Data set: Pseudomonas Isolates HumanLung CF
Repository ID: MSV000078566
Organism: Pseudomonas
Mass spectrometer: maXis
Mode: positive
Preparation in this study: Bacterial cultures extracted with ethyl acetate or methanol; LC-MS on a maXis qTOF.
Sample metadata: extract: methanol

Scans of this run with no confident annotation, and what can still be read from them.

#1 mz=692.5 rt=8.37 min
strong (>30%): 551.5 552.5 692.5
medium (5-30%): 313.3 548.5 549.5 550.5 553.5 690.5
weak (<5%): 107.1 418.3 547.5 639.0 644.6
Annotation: Likely inorganic or metal-containing ion. This scan alone may not settle the call. Confidence 0.77.

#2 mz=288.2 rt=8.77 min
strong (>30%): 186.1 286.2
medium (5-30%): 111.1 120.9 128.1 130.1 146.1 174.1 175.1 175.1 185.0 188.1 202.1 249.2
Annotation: Probably not a sample metabolite as such: calcium adduct ion, CaC17H30N+. Confidence 0.56.

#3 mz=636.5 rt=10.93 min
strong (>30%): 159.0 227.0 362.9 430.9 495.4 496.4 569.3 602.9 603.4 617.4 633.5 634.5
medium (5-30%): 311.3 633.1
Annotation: Best ion formula, uncertain: C33H67NO8P+. This scan alone may not settle the call.

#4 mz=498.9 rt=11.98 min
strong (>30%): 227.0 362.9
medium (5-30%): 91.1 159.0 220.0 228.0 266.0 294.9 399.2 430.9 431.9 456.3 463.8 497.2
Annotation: Likely inorganic or metal-containing ion. Confidence 0.65.

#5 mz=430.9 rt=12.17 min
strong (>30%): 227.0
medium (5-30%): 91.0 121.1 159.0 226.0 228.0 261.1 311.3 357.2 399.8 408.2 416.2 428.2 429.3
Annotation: Likely inorganic or metal-containing ion. Confidence 0.80.

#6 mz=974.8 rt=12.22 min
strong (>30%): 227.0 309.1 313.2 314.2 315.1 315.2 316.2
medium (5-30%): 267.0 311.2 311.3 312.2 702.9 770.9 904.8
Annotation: Best ion formula, uncertain: C63H108NO6+. This scan alone may not settle the call.

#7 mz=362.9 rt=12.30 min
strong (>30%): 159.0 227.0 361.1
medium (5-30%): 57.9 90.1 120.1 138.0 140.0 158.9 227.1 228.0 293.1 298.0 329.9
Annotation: Likely inorganic or metal-containing ion. Confidence 0.80.
